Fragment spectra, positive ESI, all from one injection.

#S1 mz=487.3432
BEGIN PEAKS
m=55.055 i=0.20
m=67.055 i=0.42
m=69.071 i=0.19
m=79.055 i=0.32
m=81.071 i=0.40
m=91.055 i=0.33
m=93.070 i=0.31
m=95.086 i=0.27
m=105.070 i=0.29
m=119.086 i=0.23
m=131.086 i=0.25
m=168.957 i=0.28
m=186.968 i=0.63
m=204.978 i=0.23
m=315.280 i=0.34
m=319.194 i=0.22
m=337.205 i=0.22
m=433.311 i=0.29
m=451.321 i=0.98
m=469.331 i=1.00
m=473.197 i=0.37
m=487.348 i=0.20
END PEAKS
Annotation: Fragments with one fitting formula: 131.086 C10H11+, 119.086 C9H11+, 105.070 C8H9+, 95.086 C7H11+, 93.070 C7H9+, 91.055 C7H7+. Collision energy 27.5.

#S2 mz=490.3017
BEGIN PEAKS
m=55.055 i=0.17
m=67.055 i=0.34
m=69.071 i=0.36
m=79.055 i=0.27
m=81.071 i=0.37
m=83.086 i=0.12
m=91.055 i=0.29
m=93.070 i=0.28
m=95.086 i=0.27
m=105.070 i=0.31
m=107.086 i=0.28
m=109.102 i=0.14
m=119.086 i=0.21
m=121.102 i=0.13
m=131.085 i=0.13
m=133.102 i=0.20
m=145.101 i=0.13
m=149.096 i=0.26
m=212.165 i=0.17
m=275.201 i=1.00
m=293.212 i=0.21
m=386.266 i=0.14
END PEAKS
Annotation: Fragments with one fitting formula: 149.096 C10H13O+, 145.101 C11H13+, 133.102 C10H13+, 131.085 C10H11+, 121.102 C9H13+, 119.086 C9H11+, 109.102 C8H13+, 107.086 C8H11+, 105.070 C8H9+, 95.086 C7H11+, 93.070 C7H9+, 91.055 C7H7+, 83.086 C6H11+. Collision energy 27.5.

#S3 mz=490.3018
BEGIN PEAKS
m=55.055 i=0.26 (C4H7+)
m=67.055 i=0.59 (C5H7+)
m=69.071 i=0.22 (C5H9+)
m=79.055 i=0.45 (C6H7+)
m=81.071 i=0.88 (C6H9+)
m=85.029 i=0.17 (C4H5O2+)
m=91.055 i=0.36 (C7H7+)
m=93.070 i=0.44 (C7H9+)
m=95.086 i=0.32 (C7H11+)
m=105.070 i=0.32 (C8H9+)
m=107.086 i=0.25 (C8H11+)
m=119.086 i=0.30 (C9H11+)
m=131.086 i=0.15 (C10H11+)
m=133.101 i=0.29 (C10H13+)
m=135.117 i=0.19 (C10H15+)
m=147.117 i=0.17 (C11H15+)
m=149.133 i=0.16 (C11H17+)
m=181.123 i=0.28 (C11H17O2+)
m=195.138 i=0.44 (C12H19O2+)
m=213.148 i=0.17 (C12H21O3+)
m=275.201 i=1.00
m=293.211 i=0.36 (C18H29O3+)
END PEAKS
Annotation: Best ion formula, uncertain: C24H44NO9+. Collision energy 27.5.

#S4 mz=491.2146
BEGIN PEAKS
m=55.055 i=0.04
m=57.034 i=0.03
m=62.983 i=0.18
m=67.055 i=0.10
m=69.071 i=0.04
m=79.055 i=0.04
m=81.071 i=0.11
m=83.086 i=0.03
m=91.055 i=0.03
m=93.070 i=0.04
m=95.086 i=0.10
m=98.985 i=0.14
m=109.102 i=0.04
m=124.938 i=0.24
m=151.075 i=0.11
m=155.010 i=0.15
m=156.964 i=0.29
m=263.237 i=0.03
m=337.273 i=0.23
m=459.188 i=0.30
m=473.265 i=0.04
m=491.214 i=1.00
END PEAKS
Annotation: Mass differences fit CH4O to 459.188. Fragments with one fitting formula: 109.102 C8H13+, 95.086 C7H11+, 93.070 C7H9+, 91.055 C7H7+. Collision energy 27.5.

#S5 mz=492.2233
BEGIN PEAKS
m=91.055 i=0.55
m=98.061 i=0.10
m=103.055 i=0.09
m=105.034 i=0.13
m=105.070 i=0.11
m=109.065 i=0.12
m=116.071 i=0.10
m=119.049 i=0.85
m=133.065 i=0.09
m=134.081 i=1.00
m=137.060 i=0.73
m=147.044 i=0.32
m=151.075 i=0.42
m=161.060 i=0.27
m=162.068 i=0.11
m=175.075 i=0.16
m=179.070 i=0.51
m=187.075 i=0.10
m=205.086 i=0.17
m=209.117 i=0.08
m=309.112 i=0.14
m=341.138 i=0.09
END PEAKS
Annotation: Tentative formulas, best first: C25H34NO9+ 0.80; C26H38NO4S2+ 0.08. If C25H34NO9+: peaks explained: 341.138 C20H21O5+, 209.117 C12H17O3+, 205.086 C12H13O3+, 187.075 C12H11O2+, 179.070 C10H11O3+, 175.075 C11H11O2+, 161.060 C10H9O2+, 151.075 C9H11O2+, 147.044 C9H7O2+, 137.060 C8H9O2+, 133.065 C9H9O+, 119.049 C8H7O+, 109.065 C7H9O+, 105.070 C8H9+, 105.034 C7H5O+, 103.055 C8H7+, 91.055 C7H7+. Collision energy 27.5.

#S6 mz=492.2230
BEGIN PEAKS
m=103.055 i=0.05 (C8H7+)
m=131.049 i=0.09 (C9H7O+)
m=133.065 i=0.06 (C9H9O+)
m=135.044 i=1.00 (C8H7O2+)
m=137.060 i=0.06 (C8H9O2+)
m=149.060 i=0.14 (C9H9O2+)
m=151.075 i=0.15 (C9H11O2+)
m=161.060 i=0.10 (C10H9O2+)
m=163.075 i=0.13 (C10H11O2+)
m=167.070 i=0.68 (C9H11O3+)
m=173.060 i=0.06 (C11H9O2+)
m=175.075 i=0.05 (C11H11O2+)
m=181.086 i=0.05 (C10H13O3+)
m=185.060 i=0.09 (C12H9O2+)
m=187.076 i=0.12 (C12H11O2+)
m=193.086 i=0.07 (C11H13O3+)
m=201.091 i=0.13 (C13H13O2+)
m=219.101 i=0.09 (C13H15O3+)
m=233.117 i=0.08 (C14H17O3+)
m=323.127 i=0.13
m=355.154 i=0.56 (C21H23O5+)
m=356.158 i=0.04
END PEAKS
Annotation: Tentatively COc1cc(CC(COC(C)=O)C(COC(C)=O)Cc2ccc3c(c2)OCO3)cc(OC)c1O (C25H30O9, [M+NH4]+). Collision energy 27.5.
Structure candidates for C25H30O9 [M+NH4]+, most likely first: COc1cc(CC(COC(C)=O)C(COC(C)=O)Cc2ccc3c(c2)OCO3)cc(OC)c1O: 0.60; other: 0.40

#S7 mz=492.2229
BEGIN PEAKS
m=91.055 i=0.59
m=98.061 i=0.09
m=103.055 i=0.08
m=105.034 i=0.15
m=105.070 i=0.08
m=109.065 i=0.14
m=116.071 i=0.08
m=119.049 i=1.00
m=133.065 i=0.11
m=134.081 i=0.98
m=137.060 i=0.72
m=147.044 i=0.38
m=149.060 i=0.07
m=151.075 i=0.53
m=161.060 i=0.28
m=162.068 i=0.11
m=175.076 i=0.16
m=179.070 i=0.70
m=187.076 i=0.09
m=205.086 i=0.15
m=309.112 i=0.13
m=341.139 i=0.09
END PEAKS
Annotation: Tentative formulas, best first: C25H34NO9+ 0.87. If C25H34NO9+: fragments: 341.139 C20H21O5+, 205.086 C12H13O3+, 187.076 C12H11O2+, 179.070 C10H11O3+, 175.076 C11H11O2+, 161.060 C10H9O2+, 151.075 C9H11O2+, 149.060 C9H9O2+, 147.044 C9H7O2+, 137.060 C8H9O2+, 133.065 C9H9O+, 119.049 C8H7O+, 109.065 C7H9O+, 105.070 C8H9+, 105.034 C7H5O+, 103.055 C8H7+, 91.055 C7H7+. Collision energy 27.5.

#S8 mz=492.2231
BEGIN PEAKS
m=107.050 i=0.06 (C7H7O+)
m=135.044 i=0.70 (C8H7O2+)
m=137.060 i=0.18 (C8H9O2+)
m=138.063 i=0.07
m=149.059 i=0.10 (C9H9O2+)
m=151.075 i=1.00 (C9H11O2+)
m=165.091 i=0.08 (C10H13O2+)
m=167.070 i=0.26 (C9H11O3+)
m=177.091 i=0.08 (C11H13O2+)
m=181.086 i=0.12 (C10H13O3+)
m=182.089 i=0.07
m=189.091 i=0.07 (C12H13O2+)
m=199.075 i=0.16 (C13H11O2+)
m=200.080 i=0.07
m=201.093 i=0.08
m=215.107 i=0.07 (C14H15O2+)
m=259.096 i=0.20 (C15H15O4+)
m=260.101 i=0.09
m=261.103 i=0.11
m=275.127 i=0.07
m=337.143 i=0.18
m=355.153 i=0.09
END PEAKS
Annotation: Best ion formula, uncertain: C25H34NO9+. Collision energy 27.5.

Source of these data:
Organism listed for the study: Rostellularia procumbens
Instrument: Q Exactive
Study: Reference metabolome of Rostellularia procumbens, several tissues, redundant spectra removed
